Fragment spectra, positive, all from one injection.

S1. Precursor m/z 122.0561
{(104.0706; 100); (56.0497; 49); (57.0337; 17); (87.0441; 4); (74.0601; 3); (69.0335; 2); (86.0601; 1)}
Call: Fragments with one fitting formula: 57.0337 C3H5O+, 56.0497 C3H6N+. Formula: undetermined. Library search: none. Eluted at 699 s.

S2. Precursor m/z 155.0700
{(155.0703; 100) C8H11O3+ (precursor); (109.0649; 39) C7H9O+ loss of CH2O2; (109.1012; 35); (127.0753; 19) C7H11O2+ loss of CO; (137.0597; 17) C8H9O2+ loss of H2O; (95.0856; 13); (98.9843; 13); (95.0492; 12) C6H7O+ loss of C2H4O2; (113.0597; 10) C6H9O2+ loss of C2H2O; (83.0492; 10) C5H7O+ loss of C3H4O2; (85.0649; 9) C5H9O+ loss of C3H2O2; (67.0543; 9) C5H7+ loss of C3H4O3; (137.0962; 8); (111.0440; 7) C6H7O2+ loss of C2H4O; (97.0285; 6) C5H5O2+ loss of C3H6O; (81.0700; 6) C6H9+ loss of C2H2O3; (127.1117; 6); (93.0699; 5) C7H9+ loss of CH2O3; (113.0961; 4); (71.0491; 4) C4H7O+ loss of C4H4O2; (55.0544; 4) C4H7+; (97.0648; 4) C6H9O+ loss of C2H2O2; (108.9592; 3); (104.9633; 3); (137.0709; 3); (111.0804; 3) C7H11O+ loss of CO2; (122.9744; 3); (99.0440; 3) C5H7O2+ loss of C3H4O}
Call: Ion formula probably C8H11O3+. May be an in-source fragment. Estimated probability 0.87. Eluted at 702 s.

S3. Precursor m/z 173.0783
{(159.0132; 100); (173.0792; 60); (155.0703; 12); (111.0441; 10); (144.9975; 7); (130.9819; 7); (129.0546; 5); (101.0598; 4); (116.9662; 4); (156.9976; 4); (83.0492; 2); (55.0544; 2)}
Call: Ion formula probably C6H14NaO4+. This ion alone may not settle the call. Some main peaks are unassigned, so the spectrum may be mixed. Eluted at 702 s.

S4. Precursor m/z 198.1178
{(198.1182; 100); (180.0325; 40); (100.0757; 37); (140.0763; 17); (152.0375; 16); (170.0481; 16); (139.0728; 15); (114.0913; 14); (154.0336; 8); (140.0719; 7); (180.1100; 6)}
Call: Ion formula probably C9H18NaO3+. The selected precursor is its M+1 isotope peak. Eluted at 703 s.

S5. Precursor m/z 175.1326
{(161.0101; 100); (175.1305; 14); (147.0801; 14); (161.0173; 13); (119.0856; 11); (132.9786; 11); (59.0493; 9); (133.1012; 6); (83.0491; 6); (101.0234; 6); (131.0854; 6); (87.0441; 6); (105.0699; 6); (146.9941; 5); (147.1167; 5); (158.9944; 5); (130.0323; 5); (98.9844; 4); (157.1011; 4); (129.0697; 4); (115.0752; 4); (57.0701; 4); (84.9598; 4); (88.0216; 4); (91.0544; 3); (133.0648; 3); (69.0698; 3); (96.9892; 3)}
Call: Ion formula probably C9H19O3+. This ion alone may not settle the call. Eluted at 703 s.

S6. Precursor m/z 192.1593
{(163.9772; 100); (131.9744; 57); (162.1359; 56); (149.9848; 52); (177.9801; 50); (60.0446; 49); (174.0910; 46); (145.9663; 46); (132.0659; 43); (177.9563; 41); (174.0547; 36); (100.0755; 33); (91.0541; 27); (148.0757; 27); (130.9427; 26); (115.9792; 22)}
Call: Ion formula probably C9H22NO3+. A better scan would help confirm this. Eluted at 704 s.

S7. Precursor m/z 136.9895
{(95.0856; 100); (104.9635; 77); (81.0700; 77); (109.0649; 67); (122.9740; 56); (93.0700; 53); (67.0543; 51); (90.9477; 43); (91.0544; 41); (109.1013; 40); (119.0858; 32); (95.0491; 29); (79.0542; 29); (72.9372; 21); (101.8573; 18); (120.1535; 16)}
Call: Likely iron adduct ion: FeC2H9O3+. A better scan would help confirm this. Estimated probability 0.95. Eluted at 705 s.

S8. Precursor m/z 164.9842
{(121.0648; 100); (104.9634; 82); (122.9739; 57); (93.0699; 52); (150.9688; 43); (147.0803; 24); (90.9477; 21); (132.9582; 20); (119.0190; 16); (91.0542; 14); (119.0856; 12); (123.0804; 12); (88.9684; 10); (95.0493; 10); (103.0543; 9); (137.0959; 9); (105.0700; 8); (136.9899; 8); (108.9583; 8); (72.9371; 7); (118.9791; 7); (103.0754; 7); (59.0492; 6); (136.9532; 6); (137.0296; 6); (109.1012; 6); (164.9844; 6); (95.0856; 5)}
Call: Likely iron adduct ion: FeC3H9O4+. Estimated probability 0.97. Eluted at 705 s.

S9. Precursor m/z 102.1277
{(102.1277; 100) C6H16N+ (precursor); (74.0964; 12) C4H12N+ loss of C2H4; (58.0653; 8) C3H8N+ loss of C3H8; (74.0601; 7); (57.0700; 3) C4H9+ loss of C2H7N; (72.0809; 2) C4H10N+ loss of C2H6; (56.0496; 2); (85.0285; 2); (60.0446; 1); (84.0809; 1); (85.0649; 1)}
Call: Tentatively Triethylamine, CCN(CC)CC (C6H15N, [M+H]+). Likely class: Organonitrogen compounds. Estimated probability 0.56. Eluted at 706 s.
Possible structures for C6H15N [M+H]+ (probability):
- Triethylamine, CCN(CC)CC: 0.56
- not listed: 0.44

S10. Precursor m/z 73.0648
{(73.0648; 100) C4H9O+ (precursor); (55.0544; 89) C4H7+ loss of H2O; (53.0024; 3); (58.0415; 3); (53.0388; 2); (57.0337; 1)}
Call: C4H9O+; most likely C4H8O as [M+H]+. No structure assigned. Likely class: Organooxygen compounds. Estimated probability 0.95. Eluted at 706 s.
Possible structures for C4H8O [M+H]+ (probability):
- Butanone, CCC(C)=O: 0.47
- 2-methylpropanal, CC(C)C=O: 0.11
- not listed: 0.42

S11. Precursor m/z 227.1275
{(121.0648; 100) C8H9O+; (89.0597; 34) C4H9O2+; (93.0700; 20) C7H9+; (165.0909; 13) C10H13O2+ loss of C2H6O2; (155.0704; 7) C8H11O3+ loss of C4H8O; (91.0542; 6) C7H7+; (95.0491; 6) C6H7O+; (227.1253; 5) C12H19O4+ (precursor); (181.0496; 5); (209.0809; 4); (107.0854; 4); (147.0803; 4); (133.0860; 4); (135.1167; 3); (139.0755; 3); (109.1012; 3); (73.0283; 3); (95.0853; 3); (185.0958; 3); (181.0862; 3); (81.0698; 3); (149.1322; 2); (121.1011; 2); (167.0708; 2); (140.0467; 2); (153.0906; 2); (199.1115; 2); (181.1008; 2)}
Call: C12H19O4+; most likely C12H18O4 as [M+H]+. No structure assigned. Estimated probability 0.80. Eluted at 706 s.
Possible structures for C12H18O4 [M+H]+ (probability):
- 2-[2-(2-phenoxyethoxy)ethoxy]ethanol, OCCOCCOCCOc1ccccc1: 0.42
- not listed: 0.58

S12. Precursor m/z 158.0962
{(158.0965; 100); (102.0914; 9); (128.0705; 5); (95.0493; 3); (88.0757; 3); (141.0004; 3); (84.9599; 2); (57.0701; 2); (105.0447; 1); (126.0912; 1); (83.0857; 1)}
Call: Ion formula C11H12N+; adduct and structure open. A better scan would help confirm this. Eluted at 706 s.

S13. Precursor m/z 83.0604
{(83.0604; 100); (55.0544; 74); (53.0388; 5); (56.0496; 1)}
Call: C4H7N2+; most likely C4H6N2 as [M+H]+. No structure assigned. Eluted at 707 s.

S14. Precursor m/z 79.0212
{(79.0212; 100) C2H7OS+ (precursor); (63.9979; 54); (61.0108; 19) C2H5S+ loss of H2O; (62.0186; 5); (62.9900; 2)}
Call: [M+H]+ of C2H6OS: Dimethyl sulfoxide, C[S+](C)[O-]. Estimated probability 0.90. Eluted at 708 s.
Possible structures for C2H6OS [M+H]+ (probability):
- Dimethyl sulfoxide, C[S+](C)[O-]: 0.90
- not listed: 0.10

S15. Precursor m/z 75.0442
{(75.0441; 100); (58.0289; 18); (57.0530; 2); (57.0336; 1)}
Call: C3H7O2+; most likely C3H6O2 as [M+H]+. No structure assigned. Eluted at 710 s.

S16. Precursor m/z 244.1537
{(121.0647; 100) C8H9O+; (89.0596; 54) C4H9O2+; (165.0912; 49) C10H13O2+ loss of C2H9NO2; (133.0860; 21) C6H13O3+; (244.1549; 20) C12H22NO4+ (precursor); (227.1281; 14) C12H19O4+ loss of NH3; (210.8136; 11); (147.0803; 8) C10H11O+ loss of C2H11NO3; (79.0155; 7); (50.9038; 7); (134.1485; 7); (65.9177; 6); (97.9990; 6)}
Call: Tentatively 2-[2-(2-phenoxyethoxy)ethoxy]ethanol, OCCOCCOCCOc1ccccc1 (C12H18O4, [M+NH4]+). Likely class: Phenol ethers. Estimated probability 0.62. Eluted at 710 s.
Possible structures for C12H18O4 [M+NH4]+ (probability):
- 2-[2-(2-phenoxyethoxy)ethoxy]ethanol, OCCOCCOCCOc1ccccc1: 0.62
- not listed: 0.38

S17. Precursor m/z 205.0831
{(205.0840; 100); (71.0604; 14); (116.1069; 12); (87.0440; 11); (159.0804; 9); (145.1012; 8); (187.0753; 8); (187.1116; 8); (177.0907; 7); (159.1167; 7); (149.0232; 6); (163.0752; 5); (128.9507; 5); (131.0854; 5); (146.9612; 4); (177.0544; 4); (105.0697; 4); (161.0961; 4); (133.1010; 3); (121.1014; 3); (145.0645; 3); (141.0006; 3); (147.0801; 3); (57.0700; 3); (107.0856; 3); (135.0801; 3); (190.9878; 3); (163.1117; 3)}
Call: Ion formula C10H14NaO3+; adduct and structure open. This ion alone may not settle the call. Eluted at 710 s.

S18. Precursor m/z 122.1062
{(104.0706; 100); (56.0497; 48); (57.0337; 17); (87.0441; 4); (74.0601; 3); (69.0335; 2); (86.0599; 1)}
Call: Formula: undetermined. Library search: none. Eluted at 710 s.

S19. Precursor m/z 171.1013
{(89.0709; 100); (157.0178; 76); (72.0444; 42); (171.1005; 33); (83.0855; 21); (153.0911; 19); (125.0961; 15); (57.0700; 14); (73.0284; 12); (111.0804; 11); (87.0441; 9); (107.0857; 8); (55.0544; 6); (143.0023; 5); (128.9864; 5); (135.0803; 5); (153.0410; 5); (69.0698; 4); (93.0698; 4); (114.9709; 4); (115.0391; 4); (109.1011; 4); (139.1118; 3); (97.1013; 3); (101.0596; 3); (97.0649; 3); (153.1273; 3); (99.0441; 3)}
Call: Ion formula C9H15O3+; adduct and structure open. A better scan would help confirm this. Eluted at 710 s.

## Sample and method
Mass spectrometer: Q Exactive HF
Preparation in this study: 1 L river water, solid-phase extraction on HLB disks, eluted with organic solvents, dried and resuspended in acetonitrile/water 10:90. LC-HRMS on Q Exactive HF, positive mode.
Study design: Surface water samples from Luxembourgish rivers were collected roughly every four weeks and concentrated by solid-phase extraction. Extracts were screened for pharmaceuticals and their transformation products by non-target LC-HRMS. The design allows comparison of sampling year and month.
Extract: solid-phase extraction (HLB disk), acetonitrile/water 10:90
Setting: river, Luxembourg monitoring
Method: LC-HRMS Q Exactive HF, positive mode
Material: river surface water
Study: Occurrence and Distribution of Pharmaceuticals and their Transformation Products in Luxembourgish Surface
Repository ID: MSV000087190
